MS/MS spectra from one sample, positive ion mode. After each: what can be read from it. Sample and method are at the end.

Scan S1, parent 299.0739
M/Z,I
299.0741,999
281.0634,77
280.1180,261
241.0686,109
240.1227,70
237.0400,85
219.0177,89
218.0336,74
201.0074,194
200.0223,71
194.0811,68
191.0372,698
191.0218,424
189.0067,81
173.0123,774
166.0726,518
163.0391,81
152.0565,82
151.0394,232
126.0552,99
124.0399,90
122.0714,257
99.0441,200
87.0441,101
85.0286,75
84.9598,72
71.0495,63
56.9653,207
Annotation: Fragments with one fitting formula: 166.0726 C6H8N5O+, 126.0552 C6H8NO2+, 124.0399 C6H6NO2+, 122.0714 C6H8N3+, 99.0441 C5H7O2+, 87.0441 C4H7O2+, 85.0286 C4H5O2+, 71.0495 C4H7O+. Formula: undetermined. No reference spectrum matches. RT 26 s.

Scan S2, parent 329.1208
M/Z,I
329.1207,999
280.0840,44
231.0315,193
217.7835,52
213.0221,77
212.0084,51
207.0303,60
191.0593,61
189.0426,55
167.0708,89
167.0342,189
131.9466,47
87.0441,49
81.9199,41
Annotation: Fragments with one fitting formula: 167.0708 C9H11O3+, 87.0441 C4H7O2+. Formula: undetermined. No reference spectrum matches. RT 36 s.

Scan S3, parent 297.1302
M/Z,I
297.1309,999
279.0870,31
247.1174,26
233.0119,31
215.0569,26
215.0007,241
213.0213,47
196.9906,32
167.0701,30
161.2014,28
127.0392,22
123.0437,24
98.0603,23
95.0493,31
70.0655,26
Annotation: Fragments with one fitting formula: 127.0392 C6H7O3+, 98.0603 C5H8NO+, 95.0493 C6H7O+, 70.0655 C4H8N+. Formula: undetermined. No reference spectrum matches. RT 37 s.

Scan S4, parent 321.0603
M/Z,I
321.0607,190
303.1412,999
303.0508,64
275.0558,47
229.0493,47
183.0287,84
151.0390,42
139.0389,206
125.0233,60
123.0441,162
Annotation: Composition C15H13O8+; not identified further. RT 58 s.

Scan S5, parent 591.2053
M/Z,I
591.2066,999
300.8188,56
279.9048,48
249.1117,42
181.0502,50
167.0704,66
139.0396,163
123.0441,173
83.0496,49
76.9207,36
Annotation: Formula candidates: C29H35O13+, score 0.54. Assuming C29H35O13+: fragments: 249.1117 C14H17O4+, 181.0502 C9H9O4+, 167.0704 C9H11O3+, 139.0396 C7H7O3+, 123.0441 C7H7O2+, 83.0496 C5H7O+. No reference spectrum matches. RT 153 s.

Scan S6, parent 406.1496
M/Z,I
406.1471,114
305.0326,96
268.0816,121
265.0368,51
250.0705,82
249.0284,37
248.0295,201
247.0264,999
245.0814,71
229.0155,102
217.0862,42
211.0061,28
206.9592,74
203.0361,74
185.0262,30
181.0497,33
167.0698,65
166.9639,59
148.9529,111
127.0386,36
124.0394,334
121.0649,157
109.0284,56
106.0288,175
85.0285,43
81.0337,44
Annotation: Fragments with one fitting formula: 124.0394 C6H6NO2+, 121.0649 C8H9O+, 109.0284 C6H5O2+. Formula: undetermined. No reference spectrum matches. RT 161 s.

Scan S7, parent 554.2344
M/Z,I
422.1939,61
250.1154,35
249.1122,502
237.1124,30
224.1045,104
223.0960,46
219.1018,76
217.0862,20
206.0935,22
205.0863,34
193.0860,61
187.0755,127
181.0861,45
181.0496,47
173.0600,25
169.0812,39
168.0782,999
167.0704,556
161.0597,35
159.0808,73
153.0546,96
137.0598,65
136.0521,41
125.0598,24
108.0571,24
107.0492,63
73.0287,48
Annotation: Fragments with one fitting formula: 153.0546 C8H9O3+, 107.0492 C7H7O+. Formula: undetermined. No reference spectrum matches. RT 188 s.

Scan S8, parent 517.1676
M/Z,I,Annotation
517.1674,999,C24H30NaO11+ precursor
446.1511,22,
445.8854,22,
289.0672,38,C13H14NaO6+
251.1108,21,
251.0903,145,
250.0806,145,C11H15NaO5+•
235.0567,22,C10H12NaO5+
205.0469,33,C9H10NaO4+
189.1405,21,
189.0523,120,C9H10NaO3+
181.0500,76,C9H9O4+
167.0707,27,C9H11O3+
149.0595,25,C9H9O2+
139.0750,19,C8H11O2+
105.1131,18,
89.0598,27,C4H9O2+
79.8864,18,
69.0338,22,C4H5O+
60.9834,17,
Annotation: C24H30NaO11+; most likely C24H30O11 as [M+Na]+. No structure assigned. RT 191 s.
Ranked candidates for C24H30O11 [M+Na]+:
  COc1cc(CC(O)CO)cc(OC)c1OC1OC(COC(=O)c2ccccc2)C(O)C(O)C1O (in silico): 0.13
  not listed: 0.87

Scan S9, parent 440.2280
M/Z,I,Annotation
440.2270,214,C22H34NO8+ precursor
423.1166,94,
422.1229,25,
421.1206,73,
405.1917,40,C22H29O7+
387.1820,23,
355.1543,72,C21H23O5+
271.0331,568,C10H9NO8+•
270.0395,168,
269.0363,799,
251.0249,37,
233.1174,44,C14H17O3+
225.1102,21,
193.0861,234,C11H13O3+
187.0753,24,
184.0730,21,
181.0856,42,C10H13O3+
179.0701,28,
168.0743,24,
167.0703,999,C9H11O3+
163.0756,195,C10H11O2+
161.0596,47,C10H9O2+
151.0755,66,C9H11O2+
147.0442,28,
139.0381,21,
137.0596,23,
133.0649,22,
123.0435,52,C7H7O2+
Annotation: Tentative composition C22H34NO8+. RT 194 s.

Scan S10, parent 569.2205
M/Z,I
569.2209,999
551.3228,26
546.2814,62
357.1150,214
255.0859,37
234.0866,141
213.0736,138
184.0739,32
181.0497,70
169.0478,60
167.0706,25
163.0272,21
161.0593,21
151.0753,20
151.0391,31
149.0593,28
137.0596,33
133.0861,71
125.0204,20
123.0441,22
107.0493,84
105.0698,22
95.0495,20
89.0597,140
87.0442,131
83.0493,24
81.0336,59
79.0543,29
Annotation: Fragments with one fitting formula: 167.0706 C9H11O3+, 133.0861 C6H13O3+, 123.0441 C7H7O2+, 107.0493 C7H7O+, 105.0698 C8H9+, 95.0495 C6H7O+, 89.0597 C4H9O2+, 87.0442 C4H7O2+, 83.0493 C5H7O+, 81.0336 C5H5O+, 79.0543 C6H7+. Commonly read as 133.0861 (polyethylene glycol unit), 89.0597 (polyethylene glycol unit), though other structures fit. Formula candidates: C25H38NaO13+, score 0.12. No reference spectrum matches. RT 212 s.

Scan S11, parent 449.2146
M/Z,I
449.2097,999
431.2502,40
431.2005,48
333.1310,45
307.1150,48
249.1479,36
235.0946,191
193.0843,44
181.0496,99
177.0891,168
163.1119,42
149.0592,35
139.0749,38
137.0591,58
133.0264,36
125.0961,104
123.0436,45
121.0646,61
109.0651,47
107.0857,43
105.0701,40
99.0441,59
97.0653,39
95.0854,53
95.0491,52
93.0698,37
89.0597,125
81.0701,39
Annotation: Formula candidates: C22H34NaO8+, score 0.51. The first would be C22H34O8 as [M+Na]+. Assuming C22H34NaO8+: fragments: 333.1310 C16H22NaO6+, 307.1150 C14H20NaO6+, 249.1479 C15H21O3+, 235.0946 C11H16NaO4+, 193.0843 C9H14NaO3+, 181.0496 C9H9O4+, 177.0891 C9H14NaO2+, 163.1119 C11H15O+, 149.0592 C9H9O2+, 139.0749 C8H11O2+, 137.0591 C8H9O2+, 133.0264 C6H6NaO2+, 125.0961 C8H13O+, 123.0436 C7H7O2+, 121.0646 C8H9O+, 109.0651 C7H9O+, 107.0857 C8H11+, 105.0701 C8H9+, 99.0441 C5H7O2+, 97.0653 C6H9O+, 95.0854 C7H11+, 95.0491 C6H7O+, 93.0698 C7H9+, 89.0597 C4H9O2+, 81.0701 C6H9+. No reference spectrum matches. RT 224 s.

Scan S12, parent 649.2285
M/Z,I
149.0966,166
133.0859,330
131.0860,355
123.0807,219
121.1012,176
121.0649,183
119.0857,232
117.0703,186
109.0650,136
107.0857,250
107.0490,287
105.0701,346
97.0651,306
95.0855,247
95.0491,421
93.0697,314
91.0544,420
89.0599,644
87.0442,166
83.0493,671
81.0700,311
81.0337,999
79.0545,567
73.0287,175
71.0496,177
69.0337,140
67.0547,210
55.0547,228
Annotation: Fragments with one fitting formula: 149.0966 C10H13O+, 133.0859 C6H13O3+, 131.0860 C10H11+, 123.0807 C8H11O+, 121.1012 C9H13+, 121.0649 C8H9O+, 119.0857 C9H11+, 117.0703 C9H9+, 109.0650 C7H9O+, 107.0857 C8H11+, 107.0490 C7H7O+, 105.0701 C8H9+, 97.0651 C6H9O+, 95.0855 C7H11+, 95.0491 C6H7O+, 93.0697 C7H9+, 91.0544 C7H7+, 89.0599 C4H9O2+, 87.0442 C4H7O2+, 83.0493 C5H7O+, 81.0700 C6H9+, 81.0337 C5H5O+, 79.0545 C6H7+, 73.0287 C3H5O2+, 71.0496 C4H7O+, 69.0337 C4H5O+, 67.0547 C5H7+, 55.0547 C4H7+. Commonly read as 133.0859 (polyethylene glycol unit), 91.0544 (benzyl or tropylium), 89.0599 (polyethylene glycol unit), though other structures fit. Formula candidates: C35H37O12+, score 0.26. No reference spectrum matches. RT 244 s.

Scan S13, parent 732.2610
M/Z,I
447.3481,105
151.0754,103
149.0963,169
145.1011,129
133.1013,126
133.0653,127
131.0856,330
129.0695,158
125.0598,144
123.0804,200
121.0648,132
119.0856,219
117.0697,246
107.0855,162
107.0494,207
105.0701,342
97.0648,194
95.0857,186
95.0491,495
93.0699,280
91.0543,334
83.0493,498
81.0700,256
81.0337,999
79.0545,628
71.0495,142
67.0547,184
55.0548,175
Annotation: Fragments with one fitting formula: 149.0963 C10H13O+, 145.1011 C11H13+, 133.1013 C10H13+, 131.0856 C10H11+, 129.0695 C10H9+, 125.0598 C7H9O2+, 123.0804 C8H11O+, 121.0648 C8H9O+, 119.0856 C9H11+, 117.0697 C9H9+, 107.0855 C8H11+, 107.0494 C7H7O+, 105.0701 C8H9+, 97.0648 C6H9O+, 95.0857 C7H11+, 95.0491 C6H7O+, 93.0699 C7H9+, 91.0543 C7H7+, 83.0493 C5H7O+, 81.0700 C6H9+, 81.0337 C5H5O+, 79.0545 C6H7+, 71.0495 C4H7O+, 67.0547 C5H7+, 55.0548 C4H7+. Commonly read as 91.0543 (benzyl or tropylium), though other structures fit. Formula: undetermined. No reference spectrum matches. RT 255 s.

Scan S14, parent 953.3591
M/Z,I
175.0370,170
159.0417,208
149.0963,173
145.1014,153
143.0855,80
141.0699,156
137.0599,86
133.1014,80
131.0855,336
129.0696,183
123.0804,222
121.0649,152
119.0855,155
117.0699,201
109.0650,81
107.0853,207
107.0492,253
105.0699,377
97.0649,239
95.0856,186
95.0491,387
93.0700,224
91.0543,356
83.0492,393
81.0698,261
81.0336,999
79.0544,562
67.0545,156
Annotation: Fragments with one fitting formula: 149.0963 C10H13O+, 145.1014 C11H13+, 143.0855 C11H11+, 141.0699 C11H9+, 133.1014 C10H13+, 131.0855 C10H11+, 129.0696 C10H9+, 123.0804 C8H11O+, 121.0649 C8H9O+, 119.0855 C9H11+, 117.0699 C9H9+, 109.0650 C7H9O+, 107.0853 C8H11+, 107.0492 C7H7O+, 105.0699 C8H9+, 97.0649 C6H9O+, 95.0856 C7H11+, 95.0491 C6H7O+, 93.0700 C7H9+, 91.0543 C7H7+, 83.0492 C5H7O+, 81.0698 C6H9+, 81.0336 C5H5O+, 79.0544 C6H7+, 67.0545 C5H7+. Commonly read as 91.0543 (benzyl or tropylium), though other structures fit. Formula: undetermined. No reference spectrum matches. RT 265 s.

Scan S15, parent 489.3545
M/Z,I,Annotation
283.1535,257,C15H23O5+
246.1426,140,
245.1384,610,C12H21O5+
228.1319,239,
227.1282,999,C12H19O4+
193.1585,277,C13H21O+
189.1119,320,C9H17O4+
165.1277,133,C11H17O+
163.1118,592,C11H15O+
155.1067,300,C9H15O2+
151.1115,134,C10H15O+
149.0962,469,C10H13O+
147.1166,252,C11H15+
135.1169,310,C10H15+
133.1013,369,C10H13+
127.1118,564,C8H15O+
125.0963,862,C8H13O+
121.1013,370,C9H13+
119.0856,299,C9H11+
109.1013,343,C8H13+
107.0855,651,C8H11+
97.1014,415,C7H13+
95.0855,340,C7H11+
95.0489,191,C6H7O+
93.0698,270,C7H9+
81.0700,263,C6H9+
71.0494,244,C4H7O+
55.0547,209,C4H7+
Annotation: Tentative composition C30H49O5+. A better scan would help confirm this. RT 298 s.

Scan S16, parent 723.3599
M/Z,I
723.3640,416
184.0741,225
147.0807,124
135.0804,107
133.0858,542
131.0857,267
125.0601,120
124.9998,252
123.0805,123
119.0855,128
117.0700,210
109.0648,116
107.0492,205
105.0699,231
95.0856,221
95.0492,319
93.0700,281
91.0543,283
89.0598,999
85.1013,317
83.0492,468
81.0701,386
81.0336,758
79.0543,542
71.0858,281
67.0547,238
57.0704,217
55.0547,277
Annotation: Fragments with one fitting formula: 135.0804 C9H11O+, 133.0858 C6H13O3+, 131.0857 C10H11+, 125.0601 C7H9O2+, 123.0805 C8H11O+, 119.0855 C9H11+, 117.0700 C9H9+, 109.0648 C7H9O+, 107.0492 C7H7O+, 105.0699 C8H9+, 95.0856 C7H11+, 95.0492 C6H7O+, 93.0700 C7H9+, 91.0543 C7H7+, 89.0598 C4H9O2+, 85.1013 C6H13+, 83.0492 C5H7O+, 81.0701 C6H9+, 81.0336 C5H5O+, 79.0543 C6H7+, 71.0858 C5H11+, 67.0547 C5H7+, 57.0704 C4H9+, 55.0547 C4H7+. Commonly read as 133.0858 (polyethylene glycol unit), 91.0543 (benzyl or tropylium), 89.0598 (polyethylene glycol unit), though other structures fit. Formula: undetermined. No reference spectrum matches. RT 315 s.

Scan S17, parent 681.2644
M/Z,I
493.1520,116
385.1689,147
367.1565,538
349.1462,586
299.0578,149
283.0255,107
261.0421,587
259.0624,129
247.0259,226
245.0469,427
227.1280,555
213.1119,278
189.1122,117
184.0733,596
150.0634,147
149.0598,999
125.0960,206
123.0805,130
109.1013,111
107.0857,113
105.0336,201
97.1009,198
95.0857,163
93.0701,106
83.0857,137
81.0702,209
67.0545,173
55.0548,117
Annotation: Fragments with one fitting formula: 125.0960 C8H13O+, 123.0805 C8H11O+, 109.1013 C8H13+, 107.0857 C8H11+, 97.1009 C7H13+, 95.0857 C7H11+, 93.0701 C7H9+, 83.0857 C6H11+, 81.0702 C6H9+, 67.0545 C5H7+, 55.0548 C4H7+. Formula candidates: C35H41N2O12+, score 0.16. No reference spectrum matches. RT 347 s.

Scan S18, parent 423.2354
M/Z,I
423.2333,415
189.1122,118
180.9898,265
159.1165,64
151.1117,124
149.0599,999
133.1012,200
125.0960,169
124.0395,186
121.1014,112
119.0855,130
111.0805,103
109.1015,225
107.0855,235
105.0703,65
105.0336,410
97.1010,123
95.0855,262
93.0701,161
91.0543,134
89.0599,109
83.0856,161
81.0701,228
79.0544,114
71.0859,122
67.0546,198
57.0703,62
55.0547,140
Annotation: Fragments with one fitting formula: 159.1165 C12H15+, 151.1117 C10H15O+, 133.1012 C10H13+, 125.0960 C8H13O+, 124.0395 C6H6NO2+, 121.1014 C9H13+, 119.0855 C9H11+, 111.0805 C7H11O+, 109.1015 C8H13+, 107.0855 C8H11+, 105.0703 C8H9+, 97.1010 C7H13+, 95.0855 C7H11+, 93.0701 C7H9+, 91.0543 C7H7+, 89.0599 C4H9O2+, 83.0856 C6H11+, 81.0701 C6H9+, 79.0544 C6H7+, 71.0859 C5H11+, 67.0546 C5H7+, 57.0703 C4H9+, 55.0547 C4H7+. Formula candidates: C21H36NaO7+, score 0.10. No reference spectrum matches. RT 355 s.

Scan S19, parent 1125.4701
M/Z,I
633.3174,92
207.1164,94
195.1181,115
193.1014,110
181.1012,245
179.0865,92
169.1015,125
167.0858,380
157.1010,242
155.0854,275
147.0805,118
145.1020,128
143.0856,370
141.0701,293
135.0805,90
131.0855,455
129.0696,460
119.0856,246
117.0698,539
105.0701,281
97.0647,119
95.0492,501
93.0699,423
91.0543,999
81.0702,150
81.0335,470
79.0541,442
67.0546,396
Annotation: Fragments with one fitting formula: 169.1015 C13H13+, 157.1010 C12H13+, 155.0854 C12H11+, 143.0856 C11H11+, 141.0701 C11H9+, 135.0805 C9H11O+, 131.0855 C10H11+, 129.0696 C10H9+, 119.0856 C9H11+, 117.0698 C9H9+, 105.0701 C8H9+, 97.0647 C6H9O+, 95.0492 C6H7O+, 93.0699 C7H9+, 91.0543 C7H7+, 81.0702 C6H9+, 81.0335 C5H5O+, 79.0541 C6H7+, 67.0546 C5H7+. Commonly read as 91.0543 (benzyl or tropylium), though other structures fit. Formula: undetermined. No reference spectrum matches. RT 360 s.

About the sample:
Instrument: Q Exactive
Study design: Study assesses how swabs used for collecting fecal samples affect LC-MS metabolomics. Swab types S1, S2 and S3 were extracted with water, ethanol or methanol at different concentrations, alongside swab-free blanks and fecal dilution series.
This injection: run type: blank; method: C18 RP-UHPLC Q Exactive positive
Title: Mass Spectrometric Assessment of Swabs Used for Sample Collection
